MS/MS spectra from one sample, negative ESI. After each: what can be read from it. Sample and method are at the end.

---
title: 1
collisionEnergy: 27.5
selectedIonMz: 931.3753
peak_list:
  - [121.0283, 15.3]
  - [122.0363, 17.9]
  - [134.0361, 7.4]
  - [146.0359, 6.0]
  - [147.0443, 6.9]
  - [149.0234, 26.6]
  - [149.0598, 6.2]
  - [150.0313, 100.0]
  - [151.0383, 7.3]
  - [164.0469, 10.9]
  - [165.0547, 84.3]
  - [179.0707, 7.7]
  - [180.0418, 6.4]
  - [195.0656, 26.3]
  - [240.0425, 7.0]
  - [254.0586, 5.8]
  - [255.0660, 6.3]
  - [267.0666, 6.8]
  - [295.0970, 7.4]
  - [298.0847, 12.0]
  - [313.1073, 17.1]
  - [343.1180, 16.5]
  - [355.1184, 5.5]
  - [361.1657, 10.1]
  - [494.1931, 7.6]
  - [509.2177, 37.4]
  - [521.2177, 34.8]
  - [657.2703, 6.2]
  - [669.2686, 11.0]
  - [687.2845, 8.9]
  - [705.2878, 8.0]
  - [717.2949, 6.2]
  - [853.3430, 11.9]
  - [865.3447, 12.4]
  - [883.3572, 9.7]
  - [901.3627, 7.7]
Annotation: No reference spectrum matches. No formula scored well. Low-mass fragments fit 150.0313 C6H4N3O2-, 146.0359 C7H4N3O-, 122.0363 C5H4N3O-.

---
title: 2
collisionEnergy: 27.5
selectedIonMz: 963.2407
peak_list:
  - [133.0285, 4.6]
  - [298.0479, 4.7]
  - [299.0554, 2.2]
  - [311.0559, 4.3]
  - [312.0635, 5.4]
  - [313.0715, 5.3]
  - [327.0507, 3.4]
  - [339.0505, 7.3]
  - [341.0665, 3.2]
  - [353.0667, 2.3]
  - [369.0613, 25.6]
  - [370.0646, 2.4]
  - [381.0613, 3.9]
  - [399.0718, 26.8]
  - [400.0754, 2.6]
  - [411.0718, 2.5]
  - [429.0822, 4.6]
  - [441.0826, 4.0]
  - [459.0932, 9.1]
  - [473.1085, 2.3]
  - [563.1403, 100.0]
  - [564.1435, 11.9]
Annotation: Likely formula C43H48O25 ([M-H]-, ion C43H47O25-). (p = 0.82).
Annotated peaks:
- 311.0559 C17H11O6-
- 313.0715 C17H13O6-
- 369.0613 C19H13O8-
- 399.0718 C20H15O9-
- 441.0826 C22H17O10-
- 459.0932 C22H19O11-
- 563.1403 C26H27O14-

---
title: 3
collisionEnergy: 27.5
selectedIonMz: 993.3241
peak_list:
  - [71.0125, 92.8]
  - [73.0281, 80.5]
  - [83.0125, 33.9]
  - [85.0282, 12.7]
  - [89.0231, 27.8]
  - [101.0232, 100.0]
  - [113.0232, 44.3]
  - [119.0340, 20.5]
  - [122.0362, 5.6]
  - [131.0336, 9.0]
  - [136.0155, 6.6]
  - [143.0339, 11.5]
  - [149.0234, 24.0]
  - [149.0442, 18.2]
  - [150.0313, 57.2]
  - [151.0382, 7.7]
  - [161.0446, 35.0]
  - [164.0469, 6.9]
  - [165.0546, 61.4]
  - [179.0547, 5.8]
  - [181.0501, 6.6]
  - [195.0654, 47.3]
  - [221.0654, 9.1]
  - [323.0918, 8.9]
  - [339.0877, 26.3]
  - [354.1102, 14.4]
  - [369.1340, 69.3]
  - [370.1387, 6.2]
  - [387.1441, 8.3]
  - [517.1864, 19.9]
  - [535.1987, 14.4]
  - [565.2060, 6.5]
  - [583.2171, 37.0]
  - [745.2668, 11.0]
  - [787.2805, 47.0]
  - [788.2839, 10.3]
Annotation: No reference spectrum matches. No formula scored well. Low-mass fragments fit 150.0313 C6H4N3O2-, 122.0362 C5H4N3O-.

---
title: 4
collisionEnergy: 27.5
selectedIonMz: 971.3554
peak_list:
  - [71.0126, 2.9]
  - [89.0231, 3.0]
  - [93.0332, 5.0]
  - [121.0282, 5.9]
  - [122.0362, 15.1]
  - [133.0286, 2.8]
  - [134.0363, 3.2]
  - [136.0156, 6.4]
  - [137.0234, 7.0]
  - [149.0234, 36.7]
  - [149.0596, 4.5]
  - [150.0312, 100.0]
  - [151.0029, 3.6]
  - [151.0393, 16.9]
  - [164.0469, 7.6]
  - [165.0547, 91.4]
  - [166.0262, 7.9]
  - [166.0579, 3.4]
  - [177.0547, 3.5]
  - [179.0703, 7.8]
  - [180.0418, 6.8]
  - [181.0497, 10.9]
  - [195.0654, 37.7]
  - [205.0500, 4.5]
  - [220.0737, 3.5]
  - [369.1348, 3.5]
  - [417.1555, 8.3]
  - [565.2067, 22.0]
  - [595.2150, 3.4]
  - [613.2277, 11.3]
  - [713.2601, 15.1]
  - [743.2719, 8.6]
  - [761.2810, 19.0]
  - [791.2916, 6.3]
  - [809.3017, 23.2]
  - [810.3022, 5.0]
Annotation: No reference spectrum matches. No formula scored well. Low-mass fragments fit 166.0262 C6H4N3O3-, 150.0312 C6H4N3O2-, 122.0362 C5H4N3O-.

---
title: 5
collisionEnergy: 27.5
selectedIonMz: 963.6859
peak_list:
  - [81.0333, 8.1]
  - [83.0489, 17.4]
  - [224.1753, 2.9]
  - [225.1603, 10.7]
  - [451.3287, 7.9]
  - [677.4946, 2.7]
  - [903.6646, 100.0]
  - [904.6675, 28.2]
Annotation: Tentatively O=C1CCCCC(=O)NCCCCCCNC(=O)CCCCC(=O)NCCCCCCNC(=O)CCCCC(=O)NCCCCCCNC(=O)CCCCC(=O)NCCCCCCN1 (C48H88N8O8, [M+CH3COO]-). (p = 0.68).
Possible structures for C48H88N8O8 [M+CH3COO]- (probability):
- O=C1CCCCC(=O)NCCCCCCNC(=O)CCCCC(=O)NCCCCCCNC(=O)CCCCC(=O)NCCCCCCNC(=O)CCCCC(=O)NCCCCCCN1, p=0.68
- none of these, p=0.32
Annotated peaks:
- 225.1603 C10H19N5O-•
- 903.6646 C48H87N8O8- loss of C2H4O2

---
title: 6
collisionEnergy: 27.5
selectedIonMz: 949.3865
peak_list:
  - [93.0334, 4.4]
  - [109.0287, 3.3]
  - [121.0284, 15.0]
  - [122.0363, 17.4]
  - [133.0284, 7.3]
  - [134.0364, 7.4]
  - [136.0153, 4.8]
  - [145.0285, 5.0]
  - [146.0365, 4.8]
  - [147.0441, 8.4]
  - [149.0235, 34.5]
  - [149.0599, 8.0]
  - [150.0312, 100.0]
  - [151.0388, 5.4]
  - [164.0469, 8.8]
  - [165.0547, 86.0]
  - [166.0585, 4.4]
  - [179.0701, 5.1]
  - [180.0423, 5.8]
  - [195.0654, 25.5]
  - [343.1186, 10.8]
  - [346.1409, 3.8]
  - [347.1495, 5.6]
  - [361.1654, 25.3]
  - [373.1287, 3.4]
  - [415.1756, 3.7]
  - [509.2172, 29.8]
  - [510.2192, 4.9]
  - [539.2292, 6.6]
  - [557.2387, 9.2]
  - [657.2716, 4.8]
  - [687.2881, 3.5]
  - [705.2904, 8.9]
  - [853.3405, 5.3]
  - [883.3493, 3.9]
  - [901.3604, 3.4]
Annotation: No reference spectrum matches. No formula scored well. Low-mass fragments fit 150.0312 C6H4N3O2-, 122.0363 C5H4N3O-.

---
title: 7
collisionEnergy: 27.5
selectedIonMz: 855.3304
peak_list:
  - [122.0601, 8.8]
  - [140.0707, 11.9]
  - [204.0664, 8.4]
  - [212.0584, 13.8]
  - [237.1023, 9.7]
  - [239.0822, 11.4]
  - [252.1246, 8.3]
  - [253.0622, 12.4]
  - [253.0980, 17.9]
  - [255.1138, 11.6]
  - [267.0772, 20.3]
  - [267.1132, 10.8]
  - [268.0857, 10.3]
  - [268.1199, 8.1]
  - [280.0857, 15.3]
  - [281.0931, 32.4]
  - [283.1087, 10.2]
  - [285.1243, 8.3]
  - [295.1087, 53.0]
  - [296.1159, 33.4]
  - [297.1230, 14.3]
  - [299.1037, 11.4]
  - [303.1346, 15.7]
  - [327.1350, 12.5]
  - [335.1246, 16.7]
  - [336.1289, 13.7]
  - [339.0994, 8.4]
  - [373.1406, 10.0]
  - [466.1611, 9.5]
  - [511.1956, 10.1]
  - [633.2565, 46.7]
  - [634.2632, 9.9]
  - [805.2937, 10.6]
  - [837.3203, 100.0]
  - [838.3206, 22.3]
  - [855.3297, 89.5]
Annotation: Best ion formula, uncertain: C41H51N4O16-. (p = 0.56).
Annotated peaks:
- 140.0707 C5H8N4O-•
- 204.0664 C11H10NO3-
- 239.0822 C14H11N2O2-
- 252.1246 C13H18NO4-
- 253.0622 C14H9N2O3-
- 253.0980 C15H13N2O2-
- 255.1138 C15H15N2O2-
- 267.0772 C15H11N2O3-
- 268.0857 C15H12N2O3-•
- 268.1199 C13H18NO5-
- 280.0857 C16H12N2O3-•
- 281.0931 C16H13N2O3-
- 283.1087 C16H15N2O3-
- 285.1243 C16H17N2O3-
- 295.1087 C17H15N2O3-
- 297.1230 C14H19NO6-•
- 299.1037 C16H15N2O4-
- 327.1350 C18H19N2O4-
- 335.1246 C16H19N2O6-
- 336.1289 C11H20N4O8-•
- 339.0994 C18H15N2O5-
- 373.1406 C19H21N2O6-
- 466.1611 C36H20N-
- 511.1956 C23H31N2O11-
- 634.2632 C30H40N3O12-
- 805.2937 C40H45N4O14- loss of CH6O2
- 837.3203 C41H49N4O15- loss of H2O
- 855.3297 C41H51N4O16- (precursor)

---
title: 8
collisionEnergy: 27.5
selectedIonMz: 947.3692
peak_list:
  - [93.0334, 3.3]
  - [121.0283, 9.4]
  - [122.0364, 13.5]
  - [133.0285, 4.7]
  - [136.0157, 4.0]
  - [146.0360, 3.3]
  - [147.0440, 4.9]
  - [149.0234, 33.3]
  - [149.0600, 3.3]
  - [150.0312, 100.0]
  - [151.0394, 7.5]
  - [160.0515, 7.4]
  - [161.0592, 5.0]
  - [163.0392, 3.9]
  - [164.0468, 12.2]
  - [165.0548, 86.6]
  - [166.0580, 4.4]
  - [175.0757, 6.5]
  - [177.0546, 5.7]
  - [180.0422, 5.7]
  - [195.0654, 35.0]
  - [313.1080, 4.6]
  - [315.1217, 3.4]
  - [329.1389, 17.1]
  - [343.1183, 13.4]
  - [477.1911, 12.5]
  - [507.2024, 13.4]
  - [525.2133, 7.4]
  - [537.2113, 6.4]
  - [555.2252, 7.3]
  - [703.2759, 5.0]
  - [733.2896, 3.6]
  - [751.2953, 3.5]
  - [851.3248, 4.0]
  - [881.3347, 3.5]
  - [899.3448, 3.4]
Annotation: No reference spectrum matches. No formula scored well. Low-mass fragments fit 160.0515 C8H6N3O-, 150.0312 C6H4N3O2-, 122.0364 C5H4N3O-.

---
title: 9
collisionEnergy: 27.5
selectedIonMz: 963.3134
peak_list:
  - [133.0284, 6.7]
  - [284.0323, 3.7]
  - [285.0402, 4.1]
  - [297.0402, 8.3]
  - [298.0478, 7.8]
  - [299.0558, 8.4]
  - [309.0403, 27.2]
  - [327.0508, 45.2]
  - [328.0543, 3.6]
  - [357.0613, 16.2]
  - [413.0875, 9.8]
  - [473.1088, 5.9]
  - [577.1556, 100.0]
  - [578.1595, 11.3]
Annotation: Best ion formula, uncertain: C45H55O23-.

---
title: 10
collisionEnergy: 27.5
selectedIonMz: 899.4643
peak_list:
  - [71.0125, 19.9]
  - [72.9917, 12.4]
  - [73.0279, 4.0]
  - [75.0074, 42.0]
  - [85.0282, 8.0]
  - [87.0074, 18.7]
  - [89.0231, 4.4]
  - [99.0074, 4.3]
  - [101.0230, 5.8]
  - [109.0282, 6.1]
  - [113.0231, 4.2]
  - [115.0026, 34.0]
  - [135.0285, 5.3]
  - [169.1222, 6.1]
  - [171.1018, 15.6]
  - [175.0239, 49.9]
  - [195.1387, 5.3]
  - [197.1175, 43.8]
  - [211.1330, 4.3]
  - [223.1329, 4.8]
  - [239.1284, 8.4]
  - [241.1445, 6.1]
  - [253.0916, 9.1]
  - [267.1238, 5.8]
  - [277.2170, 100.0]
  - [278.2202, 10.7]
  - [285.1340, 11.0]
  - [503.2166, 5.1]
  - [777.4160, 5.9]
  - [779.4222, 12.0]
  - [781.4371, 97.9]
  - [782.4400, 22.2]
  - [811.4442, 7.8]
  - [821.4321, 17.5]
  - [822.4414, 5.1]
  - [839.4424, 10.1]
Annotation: Best ion formula, uncertain: C45H71O18-.

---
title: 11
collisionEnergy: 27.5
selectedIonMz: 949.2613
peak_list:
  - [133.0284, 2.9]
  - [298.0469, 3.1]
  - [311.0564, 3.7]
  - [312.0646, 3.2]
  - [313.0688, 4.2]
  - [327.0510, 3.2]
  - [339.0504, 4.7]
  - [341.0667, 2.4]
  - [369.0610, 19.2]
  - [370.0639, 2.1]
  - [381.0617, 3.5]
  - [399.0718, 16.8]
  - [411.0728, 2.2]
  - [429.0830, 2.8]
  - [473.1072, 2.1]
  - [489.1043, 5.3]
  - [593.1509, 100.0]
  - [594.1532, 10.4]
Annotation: Best ion formula, uncertain: C43H49O24-. Likely class: Flavonoids. (p = 0.83).
Possible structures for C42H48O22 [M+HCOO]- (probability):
- CC1OC(OC2C(Oc3c(-c4ccc(O)cc4)oc4cc(OCC=Cc5ccc(O)cc5OC5OC(CO)C(O)C(O)C5O)cc(O)c4c3=O)OC(CO)C(O)C2O)C(O)C(O)C1O, p=0.13
- none of these, p=0.87
Annotated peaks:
- 399.0718 C20H15O9-
- 489.1043 C23H21O12-
- 593.1509 C27H29O15-

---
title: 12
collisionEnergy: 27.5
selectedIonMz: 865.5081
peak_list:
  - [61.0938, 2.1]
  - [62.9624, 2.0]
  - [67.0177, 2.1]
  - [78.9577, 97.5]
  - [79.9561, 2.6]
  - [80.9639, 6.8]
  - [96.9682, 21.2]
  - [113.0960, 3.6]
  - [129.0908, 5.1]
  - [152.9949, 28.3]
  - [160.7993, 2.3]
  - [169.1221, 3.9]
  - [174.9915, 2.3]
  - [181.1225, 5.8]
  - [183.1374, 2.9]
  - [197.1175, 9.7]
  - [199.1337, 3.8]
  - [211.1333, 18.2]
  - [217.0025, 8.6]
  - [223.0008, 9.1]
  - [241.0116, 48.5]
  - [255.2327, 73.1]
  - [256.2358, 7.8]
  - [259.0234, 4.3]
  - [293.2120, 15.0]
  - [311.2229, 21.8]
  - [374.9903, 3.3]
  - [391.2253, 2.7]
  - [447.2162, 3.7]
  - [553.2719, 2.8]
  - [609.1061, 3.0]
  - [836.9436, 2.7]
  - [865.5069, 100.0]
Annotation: Best ion formula, uncertain: C43H78O15P-.

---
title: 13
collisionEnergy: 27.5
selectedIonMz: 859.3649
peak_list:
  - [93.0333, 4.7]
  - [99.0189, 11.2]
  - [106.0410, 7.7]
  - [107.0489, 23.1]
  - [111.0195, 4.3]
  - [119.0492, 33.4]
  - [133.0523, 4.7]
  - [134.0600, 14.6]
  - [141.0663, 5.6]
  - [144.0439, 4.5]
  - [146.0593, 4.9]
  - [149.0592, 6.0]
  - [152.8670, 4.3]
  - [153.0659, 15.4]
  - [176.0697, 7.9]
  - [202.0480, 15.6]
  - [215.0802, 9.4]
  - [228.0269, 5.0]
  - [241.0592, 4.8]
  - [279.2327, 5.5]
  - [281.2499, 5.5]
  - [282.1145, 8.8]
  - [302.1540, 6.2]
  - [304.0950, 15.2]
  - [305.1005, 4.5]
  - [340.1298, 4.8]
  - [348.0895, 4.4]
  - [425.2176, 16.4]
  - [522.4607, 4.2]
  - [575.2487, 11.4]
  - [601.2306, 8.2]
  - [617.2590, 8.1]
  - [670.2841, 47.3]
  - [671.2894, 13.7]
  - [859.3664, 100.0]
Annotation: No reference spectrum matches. No formula scored well. Low-mass fragments fit 133.0523 C6H5N4-, 106.0410 C5H4N3-.

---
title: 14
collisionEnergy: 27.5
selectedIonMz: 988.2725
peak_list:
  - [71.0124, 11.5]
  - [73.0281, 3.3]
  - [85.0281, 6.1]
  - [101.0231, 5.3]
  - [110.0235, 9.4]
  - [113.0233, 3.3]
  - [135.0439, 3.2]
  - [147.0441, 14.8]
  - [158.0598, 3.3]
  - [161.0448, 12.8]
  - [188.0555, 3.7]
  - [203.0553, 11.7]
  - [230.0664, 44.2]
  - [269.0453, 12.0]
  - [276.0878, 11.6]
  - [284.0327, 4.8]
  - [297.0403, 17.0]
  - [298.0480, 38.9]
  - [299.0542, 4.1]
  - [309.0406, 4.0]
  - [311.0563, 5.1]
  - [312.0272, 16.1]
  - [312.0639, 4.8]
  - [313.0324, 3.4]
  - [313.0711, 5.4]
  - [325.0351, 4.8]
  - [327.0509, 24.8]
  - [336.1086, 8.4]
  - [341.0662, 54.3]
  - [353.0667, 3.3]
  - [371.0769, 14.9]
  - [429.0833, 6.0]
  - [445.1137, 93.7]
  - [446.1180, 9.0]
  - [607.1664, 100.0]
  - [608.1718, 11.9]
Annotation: Best ion formula, uncertain: C45H50NO24-. (p = 0.57).
Annotated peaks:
- 269.0453 C15H9O5-
- 276.0878 C14H14NO5-
- 297.0403 C16H9O6-
- 298.0480 C16H10O6-•
- 309.0406 C17H9O6-
- 311.0563 C17H11O6-
- 325.0351 C17H9O7-
- 327.0509 C17H11O7-
- 336.1086 C16H18NO7-
- 371.0769 C19H15O8-
- 429.0833 C21H17O10-
- 445.1137 C22H21O10-
- 607.1664 C28H31O15-

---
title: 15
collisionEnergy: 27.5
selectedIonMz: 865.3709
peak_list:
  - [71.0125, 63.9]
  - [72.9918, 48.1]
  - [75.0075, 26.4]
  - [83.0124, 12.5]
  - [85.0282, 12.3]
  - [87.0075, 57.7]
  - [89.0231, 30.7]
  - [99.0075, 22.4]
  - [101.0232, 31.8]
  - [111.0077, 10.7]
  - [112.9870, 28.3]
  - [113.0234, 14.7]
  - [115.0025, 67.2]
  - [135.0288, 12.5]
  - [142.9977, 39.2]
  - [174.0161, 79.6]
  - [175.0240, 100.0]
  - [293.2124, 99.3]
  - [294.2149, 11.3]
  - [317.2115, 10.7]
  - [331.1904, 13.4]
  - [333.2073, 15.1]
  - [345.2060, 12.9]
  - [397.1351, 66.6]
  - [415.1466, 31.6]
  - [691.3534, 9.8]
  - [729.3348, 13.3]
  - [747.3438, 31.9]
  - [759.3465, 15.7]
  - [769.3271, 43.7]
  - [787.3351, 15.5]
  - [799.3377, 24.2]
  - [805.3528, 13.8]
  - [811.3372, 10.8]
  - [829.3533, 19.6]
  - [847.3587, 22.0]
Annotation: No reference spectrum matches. No formula scored well. Mass differences fit 2 H2O to 829.3533, C2H4O2 to 805.3528.

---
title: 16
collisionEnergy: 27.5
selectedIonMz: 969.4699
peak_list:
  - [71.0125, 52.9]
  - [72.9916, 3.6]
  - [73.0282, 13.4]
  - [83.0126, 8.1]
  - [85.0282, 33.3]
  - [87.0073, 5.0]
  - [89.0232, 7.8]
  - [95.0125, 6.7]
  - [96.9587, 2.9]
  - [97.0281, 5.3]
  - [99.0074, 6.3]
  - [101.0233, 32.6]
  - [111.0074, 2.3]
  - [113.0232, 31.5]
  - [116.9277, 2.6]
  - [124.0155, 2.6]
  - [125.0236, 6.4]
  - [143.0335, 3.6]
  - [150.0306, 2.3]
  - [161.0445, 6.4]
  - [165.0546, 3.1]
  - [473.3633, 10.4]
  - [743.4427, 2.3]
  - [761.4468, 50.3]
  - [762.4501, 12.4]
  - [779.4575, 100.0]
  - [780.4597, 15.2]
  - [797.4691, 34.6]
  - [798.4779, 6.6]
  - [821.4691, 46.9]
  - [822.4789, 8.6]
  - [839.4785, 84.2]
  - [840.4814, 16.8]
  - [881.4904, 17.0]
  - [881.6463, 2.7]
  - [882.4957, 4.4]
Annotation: Likely formula C48H74O20 ([M-H]-, ion C48H73O20-).

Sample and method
Species named by the depositors: Passiflora edulis
Acquired on: Q Exactive
Project: Reference metabolome of Passiflora edulis, several tissues, redundant spectra removed
